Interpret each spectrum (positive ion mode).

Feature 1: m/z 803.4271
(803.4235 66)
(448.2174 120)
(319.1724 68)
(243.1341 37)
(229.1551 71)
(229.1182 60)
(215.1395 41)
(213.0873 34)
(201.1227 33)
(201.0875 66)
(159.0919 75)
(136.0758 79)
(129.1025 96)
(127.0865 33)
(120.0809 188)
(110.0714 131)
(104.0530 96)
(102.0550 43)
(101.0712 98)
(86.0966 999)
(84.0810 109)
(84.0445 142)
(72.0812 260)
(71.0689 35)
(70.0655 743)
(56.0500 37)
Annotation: Fragments with one fitting formula: 159.0919 C10H11N2+, 136.0758 C8H10NO+, 120.0809 C8H10N+, 110.0714 C5H8N3+, 101.0712 C4H9N2O+, 86.0966 C5H12N+, 84.0810 C5H10N+, 84.0445 C4H6NO+, 72.0812 C4H10N+, 70.0655 C4H8N+. It comes off at 3.4 min.

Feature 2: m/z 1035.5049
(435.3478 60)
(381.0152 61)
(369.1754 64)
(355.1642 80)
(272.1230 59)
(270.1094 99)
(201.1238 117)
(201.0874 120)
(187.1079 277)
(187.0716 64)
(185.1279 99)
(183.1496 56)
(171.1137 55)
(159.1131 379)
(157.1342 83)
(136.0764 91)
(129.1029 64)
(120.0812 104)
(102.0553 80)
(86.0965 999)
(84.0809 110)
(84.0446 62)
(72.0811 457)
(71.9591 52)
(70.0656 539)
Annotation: Fragments with one fitting formula: 159.1131 C7H15N2O2+, 157.1342 C8H17N2O+, 136.0764 C8H10NO+, 120.0812 C8H10N+, 102.0553 C4H8NO2+, 86.0965 C5H12N+, 84.0809 C5H10N+, 84.0446 C4H6NO+, 72.0811 C4H10N+, 70.0656 C4H8N+. It comes off at 3.6 min.

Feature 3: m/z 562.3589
(340.2604 52) (C18H34N3O3+)
(261.1599 68) (C15H21N2O2+)
(233.1655 73) (C14H21N2O+)
(227.1759 380) (C12H23N2O2+)
(223.1081 82) (C11H15N2O3+)
(199.1807 294) (C11H23N2O+)
(159.0921 32)
(120.0809 235) (C8H10N+)
(110.0714 31)
(87.0997 34)
(86.0966 999) (C5H12N+)
(72.0812 80) (C4H10N+)
(70.0655 140) (C4H8N+)
Annotation: Tentatively CCC(C)C(NC(=O)C(CC(C)C)NC(=O)CNC(=O)C(N)CC(C)C)C(=O)NC(Cc1ccccc1)C(=O)O or a related isomer (C29H47N5O6, [M+H]+). It comes off at 3.7 min.

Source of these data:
Species: Mus musculus
MS platform: Q Exactive
Extract: methanol-water (1:1)
Material: duodenum
Method: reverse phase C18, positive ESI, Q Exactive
Data set: ABX 3D Mouse Plates 1-16
Tags: 3DMouse
